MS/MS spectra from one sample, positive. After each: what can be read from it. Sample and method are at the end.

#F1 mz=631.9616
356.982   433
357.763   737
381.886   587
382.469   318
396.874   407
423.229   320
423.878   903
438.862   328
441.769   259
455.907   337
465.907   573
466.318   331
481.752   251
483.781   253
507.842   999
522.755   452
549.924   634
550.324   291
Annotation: Reads as inorganic or metal-containing ion. It comes off at 2871 s.

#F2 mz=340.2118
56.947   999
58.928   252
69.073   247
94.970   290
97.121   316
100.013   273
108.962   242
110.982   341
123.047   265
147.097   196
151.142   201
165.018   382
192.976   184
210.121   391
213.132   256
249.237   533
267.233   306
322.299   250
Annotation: Best ion formula, uncertain: C18H30NO5+. It comes off at 2871 s.

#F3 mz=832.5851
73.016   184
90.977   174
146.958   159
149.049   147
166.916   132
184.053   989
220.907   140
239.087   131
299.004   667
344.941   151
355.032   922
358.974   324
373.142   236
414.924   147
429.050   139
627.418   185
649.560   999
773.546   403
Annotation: Best ion formula, uncertain: C48H83NO8P+. It comes off at 2871 s.

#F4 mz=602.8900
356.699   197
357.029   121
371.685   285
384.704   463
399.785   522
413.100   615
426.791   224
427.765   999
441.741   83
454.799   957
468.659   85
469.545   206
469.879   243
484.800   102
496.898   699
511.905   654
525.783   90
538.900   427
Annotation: Reads as inorganic or metal-containing ion. It comes off at 2872 s.

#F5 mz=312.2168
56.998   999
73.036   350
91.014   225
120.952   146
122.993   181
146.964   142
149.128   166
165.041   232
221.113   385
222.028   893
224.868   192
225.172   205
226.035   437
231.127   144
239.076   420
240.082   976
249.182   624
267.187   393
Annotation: Best ion formula, uncertain: C17H30NO4+. This scan alone may not settle the call. Some main peaks are unassigned, so the spectrum may be mixed. It comes off at 2872 s.

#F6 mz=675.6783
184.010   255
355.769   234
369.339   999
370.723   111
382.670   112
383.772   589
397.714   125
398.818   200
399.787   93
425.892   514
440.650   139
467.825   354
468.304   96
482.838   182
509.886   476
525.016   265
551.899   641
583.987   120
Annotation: Reads as inorganic or metal-containing ion. It comes off at 2872 s.

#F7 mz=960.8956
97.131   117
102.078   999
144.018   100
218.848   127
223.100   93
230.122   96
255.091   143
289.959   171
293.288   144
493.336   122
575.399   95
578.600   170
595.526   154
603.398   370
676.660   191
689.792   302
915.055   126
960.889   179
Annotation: Best ion formula, uncertain: C61H118NO6+. Some main peaks are unassigned, so the spectrum may be mixed. It comes off at 2873 s.

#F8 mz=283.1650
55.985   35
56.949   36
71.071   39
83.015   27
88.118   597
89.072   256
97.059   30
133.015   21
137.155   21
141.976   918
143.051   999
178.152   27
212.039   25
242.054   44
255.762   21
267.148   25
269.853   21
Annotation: Best ion formula, uncertain: C14H23N2O4+. This scan alone may not settle the call. Some main peaks are unassigned, so the spectrum may be mixed. It comes off at 2873 s.

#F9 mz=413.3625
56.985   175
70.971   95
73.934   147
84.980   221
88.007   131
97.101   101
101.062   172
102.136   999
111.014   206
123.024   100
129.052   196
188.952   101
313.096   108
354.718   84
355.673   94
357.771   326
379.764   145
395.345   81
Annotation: No annotation. It comes off at 2873 s.

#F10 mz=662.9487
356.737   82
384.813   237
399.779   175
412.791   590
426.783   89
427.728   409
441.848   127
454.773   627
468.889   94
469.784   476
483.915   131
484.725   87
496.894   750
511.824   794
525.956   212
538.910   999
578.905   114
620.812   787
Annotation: Reads as inorganic or metal-containing ion. It comes off at 2873 s.

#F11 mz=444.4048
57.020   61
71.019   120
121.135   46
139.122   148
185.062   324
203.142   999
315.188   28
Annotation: C26H54NO4+; most likely C26H50O4 as [M+NH4]+. No structure assigned. This scan alone may not settle the call. It comes off at 2873 s.
Possible structures for C26H50O4 [M+NH4]+ (probability): 20% bis (2ethylhexyl) sebacate, CCCCC(CC)COC(=O)CCCCCCCCC(=O)OCC(CC)CCCC; 8% Dioctyl sebacate, CCCCCCCCOC(=O)CCCCCCCCC(=O)OCCCCCCCC; 72% other
Peak assignments: 203.142 C14H19O+

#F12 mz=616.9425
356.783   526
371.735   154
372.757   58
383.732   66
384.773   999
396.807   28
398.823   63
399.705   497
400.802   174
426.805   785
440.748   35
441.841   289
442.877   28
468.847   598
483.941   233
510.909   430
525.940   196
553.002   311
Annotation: Reads as inorganic or metal-containing ion. It comes off at 2873 s.

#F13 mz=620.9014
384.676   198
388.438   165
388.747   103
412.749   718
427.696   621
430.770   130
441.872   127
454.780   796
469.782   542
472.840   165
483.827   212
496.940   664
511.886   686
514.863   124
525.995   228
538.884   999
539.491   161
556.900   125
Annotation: Reads as inorganic or metal-containing ion. It comes off at 2873 s.

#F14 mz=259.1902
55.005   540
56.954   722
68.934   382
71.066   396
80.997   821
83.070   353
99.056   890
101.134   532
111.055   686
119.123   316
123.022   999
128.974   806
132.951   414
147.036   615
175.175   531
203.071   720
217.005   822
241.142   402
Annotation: Best ion formula, uncertain: C14H27O4+. Some main peaks are unassigned, so the spectrum may be mixed. It comes off at 2873 s.

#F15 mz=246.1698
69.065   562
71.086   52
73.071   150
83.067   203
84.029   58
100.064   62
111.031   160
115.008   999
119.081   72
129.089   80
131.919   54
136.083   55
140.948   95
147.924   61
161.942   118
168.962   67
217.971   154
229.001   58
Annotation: Best ion formula, uncertain: C12H24NO4+. Some main peaks are unassigned, so the spectrum may be mixed. It comes off at 2874 s.

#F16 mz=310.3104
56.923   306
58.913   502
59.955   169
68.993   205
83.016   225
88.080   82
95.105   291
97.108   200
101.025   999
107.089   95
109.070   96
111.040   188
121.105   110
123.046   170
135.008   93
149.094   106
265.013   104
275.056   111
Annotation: Best ion formula, uncertain: C20H40NO+. Some main peaks are unassigned, so the spectrum may be mixed. It comes off at 2874 s.

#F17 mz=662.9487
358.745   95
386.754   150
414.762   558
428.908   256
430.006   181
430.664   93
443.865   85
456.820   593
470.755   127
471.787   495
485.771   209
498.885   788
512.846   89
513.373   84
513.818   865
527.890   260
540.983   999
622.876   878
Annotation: Reads as inorganic or metal-containing ion. It comes off at 2874 s.

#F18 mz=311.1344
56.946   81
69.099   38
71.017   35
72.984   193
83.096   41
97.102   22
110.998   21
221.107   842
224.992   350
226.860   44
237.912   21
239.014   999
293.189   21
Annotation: Reads as siloxane background ion. This scan alone may not settle the call. It comes off at 2874 s.

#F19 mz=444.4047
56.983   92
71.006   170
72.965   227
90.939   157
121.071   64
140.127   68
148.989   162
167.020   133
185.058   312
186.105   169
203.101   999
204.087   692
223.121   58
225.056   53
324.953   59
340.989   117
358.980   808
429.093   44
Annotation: Best ion formula, uncertain: C26H54NO4+. Some main peaks are unassigned, so the spectrum may be mixed. It comes off at 2874 s.

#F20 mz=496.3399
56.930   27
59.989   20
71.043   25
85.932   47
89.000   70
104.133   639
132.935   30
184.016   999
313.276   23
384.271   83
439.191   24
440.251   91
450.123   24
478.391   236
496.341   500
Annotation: Best ion formula, uncertain: C24H51NO7P+. It comes off at 2874 s.
Peak assignments: 496.341 C24H51NO7P+ (precursor); 184.016 C7H7NO3P+

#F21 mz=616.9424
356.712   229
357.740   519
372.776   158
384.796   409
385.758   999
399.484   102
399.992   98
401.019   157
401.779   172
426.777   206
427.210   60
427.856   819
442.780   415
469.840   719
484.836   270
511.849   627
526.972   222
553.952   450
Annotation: Reads as inorganic or metal-containing ion. It comes off at 2874 s.

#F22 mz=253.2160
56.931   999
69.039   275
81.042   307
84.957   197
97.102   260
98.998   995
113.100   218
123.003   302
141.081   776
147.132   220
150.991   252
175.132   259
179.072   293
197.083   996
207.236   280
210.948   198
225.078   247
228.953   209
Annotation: Not annotated. It comes off at 2875 s.

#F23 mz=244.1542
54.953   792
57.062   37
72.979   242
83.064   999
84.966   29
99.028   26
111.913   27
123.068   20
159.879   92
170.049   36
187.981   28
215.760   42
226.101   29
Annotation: Best ion formula, uncertain: C12H22NO4+. Some main peaks are unassigned, so the spectrum may be mixed. It comes off at 2875 s.

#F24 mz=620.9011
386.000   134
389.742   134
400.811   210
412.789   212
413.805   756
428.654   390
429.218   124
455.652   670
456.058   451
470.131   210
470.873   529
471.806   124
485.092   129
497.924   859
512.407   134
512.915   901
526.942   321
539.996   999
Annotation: Reads as inorganic or metal-containing ion. It comes off at 2875 s.

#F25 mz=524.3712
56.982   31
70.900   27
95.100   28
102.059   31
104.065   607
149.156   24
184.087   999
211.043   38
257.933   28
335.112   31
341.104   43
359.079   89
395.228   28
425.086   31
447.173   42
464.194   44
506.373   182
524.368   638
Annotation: Best ion formula, uncertain: C26H55NO7P+. It comes off at 2875 s.
Peak assignments: 524.368 C26H55NO7P+ (precursor); 184.087 C13H12O+•

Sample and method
Sample origin: Homo sapiens
MS platform: Orbitrap Eclipse
Preparation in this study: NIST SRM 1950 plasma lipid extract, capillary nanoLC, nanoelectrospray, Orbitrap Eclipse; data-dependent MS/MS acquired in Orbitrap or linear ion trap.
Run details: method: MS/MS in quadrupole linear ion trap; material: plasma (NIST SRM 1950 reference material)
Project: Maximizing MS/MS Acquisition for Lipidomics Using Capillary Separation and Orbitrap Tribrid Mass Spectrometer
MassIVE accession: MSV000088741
